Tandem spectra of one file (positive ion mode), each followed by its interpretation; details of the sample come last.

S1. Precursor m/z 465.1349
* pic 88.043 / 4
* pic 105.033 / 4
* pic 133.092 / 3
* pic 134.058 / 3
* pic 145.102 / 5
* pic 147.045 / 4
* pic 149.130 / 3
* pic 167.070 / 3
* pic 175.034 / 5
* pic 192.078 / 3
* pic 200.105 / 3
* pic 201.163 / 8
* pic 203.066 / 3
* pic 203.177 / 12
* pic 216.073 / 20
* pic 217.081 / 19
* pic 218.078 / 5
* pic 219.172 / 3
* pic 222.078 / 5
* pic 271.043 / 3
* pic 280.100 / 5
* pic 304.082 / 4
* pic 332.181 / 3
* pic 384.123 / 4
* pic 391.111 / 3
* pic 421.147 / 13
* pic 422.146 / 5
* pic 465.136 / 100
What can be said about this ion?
Tentative composition C20H26NaO11+. A better scan would help confirm this. RT 205 s.

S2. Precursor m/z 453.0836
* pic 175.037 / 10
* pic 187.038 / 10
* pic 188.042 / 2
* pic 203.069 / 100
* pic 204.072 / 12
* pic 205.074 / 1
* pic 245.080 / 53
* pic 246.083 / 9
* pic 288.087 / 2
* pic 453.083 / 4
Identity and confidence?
Candidate ion formulas, none certain: C21H17N4O6S+ (score 0.12, explains 100%). RT 208 s.

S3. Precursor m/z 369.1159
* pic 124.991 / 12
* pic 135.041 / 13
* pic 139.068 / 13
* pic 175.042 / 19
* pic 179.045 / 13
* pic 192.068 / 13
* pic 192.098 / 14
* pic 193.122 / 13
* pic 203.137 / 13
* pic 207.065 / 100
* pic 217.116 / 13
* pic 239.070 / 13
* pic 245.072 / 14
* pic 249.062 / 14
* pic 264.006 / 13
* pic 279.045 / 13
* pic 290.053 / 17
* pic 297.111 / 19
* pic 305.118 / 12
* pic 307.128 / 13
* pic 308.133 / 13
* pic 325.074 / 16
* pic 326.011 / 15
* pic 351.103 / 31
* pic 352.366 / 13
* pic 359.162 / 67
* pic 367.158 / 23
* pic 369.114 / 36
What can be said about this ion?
Composition C17H21O9+; not identified further. A better scan would help confirm this. Much of the strong signal is not assigned to this ion. RT 203 s.

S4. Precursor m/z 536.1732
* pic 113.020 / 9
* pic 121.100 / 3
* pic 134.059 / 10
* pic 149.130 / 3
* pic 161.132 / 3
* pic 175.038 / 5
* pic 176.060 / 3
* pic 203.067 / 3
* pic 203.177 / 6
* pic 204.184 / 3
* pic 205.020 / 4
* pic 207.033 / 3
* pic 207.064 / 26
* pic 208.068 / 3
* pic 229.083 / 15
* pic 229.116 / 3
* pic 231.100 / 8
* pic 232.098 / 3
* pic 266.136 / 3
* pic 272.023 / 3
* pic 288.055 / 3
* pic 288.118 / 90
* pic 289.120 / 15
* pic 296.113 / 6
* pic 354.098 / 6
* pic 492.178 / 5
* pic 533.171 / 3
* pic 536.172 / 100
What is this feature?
Tentative composition C25H30NO12+. (p = 0.57). RT 198 s.
Fragment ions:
  134.059 C8H8NO+
  175.038 C10H7O3+
  203.177 C15H23+
  207.064 C11H11O4+
  229.083 C14H13O3+
  231.100 C14H15O3+
  288.118 C13H20O7+•
  536.172 C25H30NO12+ (precursor)

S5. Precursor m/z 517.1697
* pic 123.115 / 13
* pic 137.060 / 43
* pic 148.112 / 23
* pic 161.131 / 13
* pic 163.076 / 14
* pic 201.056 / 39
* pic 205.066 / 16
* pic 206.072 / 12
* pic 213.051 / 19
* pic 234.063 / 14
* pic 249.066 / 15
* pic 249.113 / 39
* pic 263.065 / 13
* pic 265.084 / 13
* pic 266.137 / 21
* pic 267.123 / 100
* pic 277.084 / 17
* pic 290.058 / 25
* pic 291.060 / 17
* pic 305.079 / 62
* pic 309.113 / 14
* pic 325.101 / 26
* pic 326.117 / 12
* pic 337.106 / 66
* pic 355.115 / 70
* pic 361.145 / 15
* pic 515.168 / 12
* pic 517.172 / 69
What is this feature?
Losses from the precursor: C6H12O6 to 337.106. Small ions: 161.131 C12H17+, 148.112 C10H14N+. RT 210 s.

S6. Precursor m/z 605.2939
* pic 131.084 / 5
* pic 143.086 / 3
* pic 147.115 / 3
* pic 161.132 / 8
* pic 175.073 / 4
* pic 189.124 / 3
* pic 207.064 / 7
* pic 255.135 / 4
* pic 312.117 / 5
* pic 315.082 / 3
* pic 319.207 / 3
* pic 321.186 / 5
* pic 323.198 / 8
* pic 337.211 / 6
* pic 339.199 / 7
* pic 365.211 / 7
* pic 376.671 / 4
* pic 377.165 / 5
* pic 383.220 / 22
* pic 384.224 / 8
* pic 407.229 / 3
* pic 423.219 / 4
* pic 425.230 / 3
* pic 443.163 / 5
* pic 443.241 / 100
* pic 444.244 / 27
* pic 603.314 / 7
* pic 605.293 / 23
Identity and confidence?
Likely formula C32H44O11 ([M+H]+, ion C32H45O11+). (p = 0.71). RT 214 s.
Fragment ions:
  131.084 C10H11+
  161.132 C12H17+
  207.064 C11H11O4+
  255.135 C17H19O2+
  323.198 C22H27O2+
  339.199 C15H31O8+
  365.211 C24H29O3+
  383.220 C24H31O4+
  443.241 C26H35O6+
  605.293 C32H45O11+ (precursor)
Structure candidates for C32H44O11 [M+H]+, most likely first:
  CC(=O)OC1C(c2ccc(=O)oc2)C2(C)CCC3C(CCC4CC(OC5OC(CO)C(O)C(O)C5O)CCC43C)C23OC13 (0.23)
  CC(=O)OC1CC2(O)C3CCC4=CC(OC5OC(CO)C(O)C(O)C5O)CCC4(C)C3CCC2(C)C1c1ccc(=O)oc1 (0.07)
  other (0.70)

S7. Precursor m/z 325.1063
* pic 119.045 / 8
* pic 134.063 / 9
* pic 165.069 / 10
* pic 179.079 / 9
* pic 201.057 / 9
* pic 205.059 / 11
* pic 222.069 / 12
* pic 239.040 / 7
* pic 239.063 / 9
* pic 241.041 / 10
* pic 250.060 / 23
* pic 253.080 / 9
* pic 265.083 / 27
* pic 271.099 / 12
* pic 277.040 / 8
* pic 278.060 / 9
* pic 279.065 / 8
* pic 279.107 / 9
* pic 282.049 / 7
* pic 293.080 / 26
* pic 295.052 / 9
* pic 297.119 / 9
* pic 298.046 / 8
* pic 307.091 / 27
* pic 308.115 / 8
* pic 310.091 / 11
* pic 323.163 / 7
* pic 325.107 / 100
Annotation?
Tentative composition C19H17O5+. RT 209 s.

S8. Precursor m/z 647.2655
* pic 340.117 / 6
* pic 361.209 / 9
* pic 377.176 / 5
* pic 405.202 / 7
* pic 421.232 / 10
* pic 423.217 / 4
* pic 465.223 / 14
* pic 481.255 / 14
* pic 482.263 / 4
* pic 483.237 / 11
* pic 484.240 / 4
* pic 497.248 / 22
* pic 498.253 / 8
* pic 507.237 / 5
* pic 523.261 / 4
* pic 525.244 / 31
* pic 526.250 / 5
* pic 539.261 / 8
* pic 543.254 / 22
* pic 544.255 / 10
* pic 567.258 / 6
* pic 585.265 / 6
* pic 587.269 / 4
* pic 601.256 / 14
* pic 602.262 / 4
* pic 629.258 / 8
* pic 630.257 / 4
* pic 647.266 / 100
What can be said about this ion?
Tentative composition C31H44NaO13+. (p = 0.73). RT 211 s.
Fragment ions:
  405.202 C24H30NaO4+
  421.232 C25H34NaO4+
  523.261 C29H40NaO7+
  585.265 C30H42NaO10+ loss of CH2O3
  587.269 C28H43O13+ loss of C3HNa
  601.256 C30H42NaO11+ loss of CH2O2
  602.262 C30H43NaO11+•
  630.257 C31H43NaO12+•
  647.266 C31H44NaO13+ (precursor)

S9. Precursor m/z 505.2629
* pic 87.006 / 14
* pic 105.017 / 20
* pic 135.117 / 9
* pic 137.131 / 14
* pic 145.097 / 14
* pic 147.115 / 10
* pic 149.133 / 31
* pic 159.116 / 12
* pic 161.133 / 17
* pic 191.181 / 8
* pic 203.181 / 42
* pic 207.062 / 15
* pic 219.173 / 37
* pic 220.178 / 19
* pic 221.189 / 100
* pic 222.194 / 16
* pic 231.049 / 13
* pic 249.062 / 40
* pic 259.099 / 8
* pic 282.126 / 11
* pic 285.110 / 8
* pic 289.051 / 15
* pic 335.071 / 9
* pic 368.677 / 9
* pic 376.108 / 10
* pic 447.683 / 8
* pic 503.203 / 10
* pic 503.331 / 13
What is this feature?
Tentative composition C24H41O11+. RT 205 s.

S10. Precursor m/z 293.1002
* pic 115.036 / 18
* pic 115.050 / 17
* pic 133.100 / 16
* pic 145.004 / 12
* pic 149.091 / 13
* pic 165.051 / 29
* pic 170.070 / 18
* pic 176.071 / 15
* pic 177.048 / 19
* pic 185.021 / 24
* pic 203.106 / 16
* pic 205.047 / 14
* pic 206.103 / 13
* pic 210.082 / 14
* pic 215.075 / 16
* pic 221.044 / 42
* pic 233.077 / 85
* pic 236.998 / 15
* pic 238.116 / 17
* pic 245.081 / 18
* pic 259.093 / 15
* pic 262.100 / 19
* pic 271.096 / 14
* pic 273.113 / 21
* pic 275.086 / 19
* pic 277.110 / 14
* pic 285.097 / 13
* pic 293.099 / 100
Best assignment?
Tentative composition C15H17O6+. Much of the strong signal is not assigned to this ion. RT 199 s.

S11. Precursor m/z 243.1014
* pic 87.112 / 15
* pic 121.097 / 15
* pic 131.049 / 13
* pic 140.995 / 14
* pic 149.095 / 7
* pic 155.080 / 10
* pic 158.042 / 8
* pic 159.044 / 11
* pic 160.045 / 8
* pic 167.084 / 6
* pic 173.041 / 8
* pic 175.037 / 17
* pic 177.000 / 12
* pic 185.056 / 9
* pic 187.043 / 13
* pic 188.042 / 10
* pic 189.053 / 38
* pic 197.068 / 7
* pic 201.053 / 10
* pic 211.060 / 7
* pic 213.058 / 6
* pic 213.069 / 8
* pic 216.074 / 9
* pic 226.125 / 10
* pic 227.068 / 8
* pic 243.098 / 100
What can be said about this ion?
Tentative composition C15H15O3+. RT 204 s.

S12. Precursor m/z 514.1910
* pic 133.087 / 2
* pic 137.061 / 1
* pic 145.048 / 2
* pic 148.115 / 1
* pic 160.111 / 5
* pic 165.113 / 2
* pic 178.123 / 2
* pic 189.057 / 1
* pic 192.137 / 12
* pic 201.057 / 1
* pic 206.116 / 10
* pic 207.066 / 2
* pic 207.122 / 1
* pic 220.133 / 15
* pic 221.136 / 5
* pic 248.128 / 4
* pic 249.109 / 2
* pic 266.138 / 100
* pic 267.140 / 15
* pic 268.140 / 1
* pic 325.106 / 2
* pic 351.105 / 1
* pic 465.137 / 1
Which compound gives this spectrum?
Tentative composition C23H32NO12+. This ion alone may not settle the call. (p = 0.67). RT 198 s.
Fragment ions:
  160.111 C11H14N+
  192.137 C12H18NO+
  206.116 C12H16NO2+
  220.133 C13H18NO2+
  266.138 C14H20NO4+

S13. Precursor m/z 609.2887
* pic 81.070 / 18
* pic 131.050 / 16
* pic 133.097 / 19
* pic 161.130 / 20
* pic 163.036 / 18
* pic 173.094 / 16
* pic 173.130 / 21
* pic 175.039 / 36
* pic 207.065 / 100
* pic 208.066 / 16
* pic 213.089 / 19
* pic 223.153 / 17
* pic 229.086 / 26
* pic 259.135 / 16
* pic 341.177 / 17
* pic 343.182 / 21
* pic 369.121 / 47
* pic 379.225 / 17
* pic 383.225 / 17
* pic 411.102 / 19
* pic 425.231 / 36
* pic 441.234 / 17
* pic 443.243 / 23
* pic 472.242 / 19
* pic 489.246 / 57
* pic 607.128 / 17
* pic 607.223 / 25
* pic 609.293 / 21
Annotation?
Tentative composition C31H45O12+. A better scan would help confirm this. RT 202 s.

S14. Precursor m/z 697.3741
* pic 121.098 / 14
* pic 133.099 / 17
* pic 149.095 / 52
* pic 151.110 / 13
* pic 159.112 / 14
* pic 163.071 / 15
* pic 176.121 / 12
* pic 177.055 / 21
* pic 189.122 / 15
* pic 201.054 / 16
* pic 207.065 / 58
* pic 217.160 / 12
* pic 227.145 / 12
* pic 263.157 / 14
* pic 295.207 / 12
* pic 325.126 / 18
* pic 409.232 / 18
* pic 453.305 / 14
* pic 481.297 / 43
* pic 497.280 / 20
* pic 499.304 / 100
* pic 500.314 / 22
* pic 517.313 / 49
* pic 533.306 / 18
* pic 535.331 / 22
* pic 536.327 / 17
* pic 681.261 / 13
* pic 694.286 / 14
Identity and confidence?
Tentative composition C36H57O13+. (p = 0.86). RT 205 s.
Fragment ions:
  149.095 C10H13O+
  151.110 C10H15O+
  201.054 C12H9O3+
  207.065 C11H11O4+
  325.126 C16H21O7+
  453.305 C22H45O9+
  481.297 C23H45O10+
  499.304 C30H43O6+
  517.313 C30H45O7+
  533.306 C30H45O8+

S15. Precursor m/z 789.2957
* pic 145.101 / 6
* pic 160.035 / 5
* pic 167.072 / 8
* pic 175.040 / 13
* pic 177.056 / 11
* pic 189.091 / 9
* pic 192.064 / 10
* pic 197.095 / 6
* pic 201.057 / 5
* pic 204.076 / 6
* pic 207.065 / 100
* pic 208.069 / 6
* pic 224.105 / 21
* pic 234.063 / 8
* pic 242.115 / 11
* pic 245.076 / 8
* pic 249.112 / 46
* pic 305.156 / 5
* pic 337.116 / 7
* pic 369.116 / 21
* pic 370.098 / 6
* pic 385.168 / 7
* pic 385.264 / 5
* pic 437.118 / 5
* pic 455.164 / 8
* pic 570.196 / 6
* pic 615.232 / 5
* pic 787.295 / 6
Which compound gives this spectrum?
Likely formula C39H48O17 ([M+H]+, ion C39H49O17+). A better scan would help confirm this. (p = 0.89). RT 206 s.
Fragment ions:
  145.101 C11H13+
  197.095 C14H13O+
  207.065 C11H11O4+
  249.112 C14H17O4+
  305.156 C14H25O7+
  369.116 C17H21O9+
  385.168 C15H29O11+
  437.118 C24H21O8+
Structure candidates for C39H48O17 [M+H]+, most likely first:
  COc1cc(C=CC(=O)OCC2OC(OCC3C(CO)Cc4cc(OC)c(O)c(OC)c4C3c3cc(OC)c(O)c(OC)c3)C(O)C(O)C2O)cc(OC)c1O (0.39)
  COc1cc(C=CC(=O)OCC2OC(OCC3C(Cc4cc(OC)c(O)c(OC)c4)COC3c3cc(OC)c(O)c(OC)c3)C(O)C(O)C2O)cc(OC)c1O (0.05)
  COc1cc(C=CC(=O)OCC2OC(OCC3C(OC)Cc4cc(OC)c(O)c(OC)c4C3c3cc(OC)c(O)c(OC)c3)C(O)C(O)C2O)cc(OC)c1O (0.05)
  other (0.51)

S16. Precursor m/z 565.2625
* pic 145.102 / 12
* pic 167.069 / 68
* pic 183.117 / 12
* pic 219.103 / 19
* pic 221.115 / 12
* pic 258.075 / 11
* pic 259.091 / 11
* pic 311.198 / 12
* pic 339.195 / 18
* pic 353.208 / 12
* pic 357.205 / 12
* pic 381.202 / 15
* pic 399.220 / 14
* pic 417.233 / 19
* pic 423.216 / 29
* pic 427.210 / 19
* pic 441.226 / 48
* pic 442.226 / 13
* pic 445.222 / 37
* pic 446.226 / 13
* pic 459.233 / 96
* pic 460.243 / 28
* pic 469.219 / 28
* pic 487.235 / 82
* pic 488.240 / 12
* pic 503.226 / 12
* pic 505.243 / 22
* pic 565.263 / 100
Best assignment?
Tentative composition C29H41O11+. A better scan would help confirm this. (p = 0.81). RT 212 s.
Fragment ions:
  167.069 C9H11O3+
  183.117 C14H15+
  221.115 C13H17O3+
  311.198 C21H27O2+
  339.195 C22H27O3+
  353.208 C23H29O3+
  357.205 C22H29O4+
  381.202 C24H29O4+
  399.220 C17H35O10+
  427.210 C25H31O6+
  441.226 C26H33O6+
  459.233 C26H35O7+
  460.243 C26H36O7+•
  469.219 C27H33O7+ loss of C2H8O4
  503.226 C27H35O9+ loss of C2H6O2
  565.263 C29H41O11+ (precursor)

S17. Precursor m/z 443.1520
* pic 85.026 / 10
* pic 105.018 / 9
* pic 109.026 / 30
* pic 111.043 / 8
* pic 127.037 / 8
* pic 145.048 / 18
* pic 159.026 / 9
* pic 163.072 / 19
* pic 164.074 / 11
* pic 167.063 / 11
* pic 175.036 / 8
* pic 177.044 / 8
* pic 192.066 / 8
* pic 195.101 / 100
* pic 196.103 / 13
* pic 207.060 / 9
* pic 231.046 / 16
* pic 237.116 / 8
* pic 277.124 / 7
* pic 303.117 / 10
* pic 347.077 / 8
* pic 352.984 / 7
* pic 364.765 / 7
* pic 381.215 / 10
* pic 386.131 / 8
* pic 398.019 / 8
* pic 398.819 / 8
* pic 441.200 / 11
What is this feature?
Composition C20H27O11+; not identified further. A better scan would help confirm this. Much of the strong signal is not assigned to this ion. RT 205 s.

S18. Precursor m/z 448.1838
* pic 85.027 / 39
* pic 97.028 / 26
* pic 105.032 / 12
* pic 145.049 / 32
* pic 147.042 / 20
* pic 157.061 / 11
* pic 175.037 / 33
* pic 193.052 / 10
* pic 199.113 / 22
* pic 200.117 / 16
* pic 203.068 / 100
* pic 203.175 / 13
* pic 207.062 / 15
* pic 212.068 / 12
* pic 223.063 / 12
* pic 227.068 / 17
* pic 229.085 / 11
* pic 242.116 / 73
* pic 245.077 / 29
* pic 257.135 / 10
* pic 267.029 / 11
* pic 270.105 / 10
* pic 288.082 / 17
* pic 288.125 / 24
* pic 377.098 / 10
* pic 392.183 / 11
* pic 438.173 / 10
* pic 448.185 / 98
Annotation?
Tentative composition C25H26N3O5+. (p = 0.60). RT 206 s.
Fragment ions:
  85.027 C4H5O2+
  97.028 C5H5O2+
  105.032 C5H3N3+•
  145.049 C6H9O4+
  147.042 C7H5N3O+•
  175.037 C10H7O3+
  193.052 C13H7NO+•
  200.117 C12H14N3+
  203.068 C10H9N3O2+•
  207.062 C9H9N3O3+•
  212.068 C13H10NO2+
  229.085 C14H13O3+
  242.116 C15H16NO2+
  245.077 C12H11N3O3+•
  257.135 C11H19N3O4+•
  288.125 C19H16N2O+•
  377.098 C20H15N3O5+•
  392.183 C24H26NO4+ loss of CN2O
  448.185 C25H26N3O5+ (precursor)

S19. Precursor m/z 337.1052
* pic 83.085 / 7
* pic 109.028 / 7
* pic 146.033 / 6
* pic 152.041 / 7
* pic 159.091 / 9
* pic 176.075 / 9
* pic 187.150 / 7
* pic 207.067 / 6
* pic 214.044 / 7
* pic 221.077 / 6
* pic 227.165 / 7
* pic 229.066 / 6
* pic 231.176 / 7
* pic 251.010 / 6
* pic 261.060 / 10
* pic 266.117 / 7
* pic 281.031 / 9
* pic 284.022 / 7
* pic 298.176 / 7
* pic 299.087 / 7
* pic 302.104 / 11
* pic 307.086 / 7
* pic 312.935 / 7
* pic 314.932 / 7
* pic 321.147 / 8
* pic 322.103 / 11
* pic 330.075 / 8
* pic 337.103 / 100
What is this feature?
Tentative composition C20H17O5+. A better scan would help confirm this. RT 202 s.

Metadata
Organism or sample type: Citrus sinensis
Acquired on: maXis 4G
Preparation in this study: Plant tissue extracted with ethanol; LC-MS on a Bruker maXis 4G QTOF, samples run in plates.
Strain: Temple
Genotype: rootstock: Cleopatra Mandarin
Material: Roots
Hlb disease rating: 3
Dataset: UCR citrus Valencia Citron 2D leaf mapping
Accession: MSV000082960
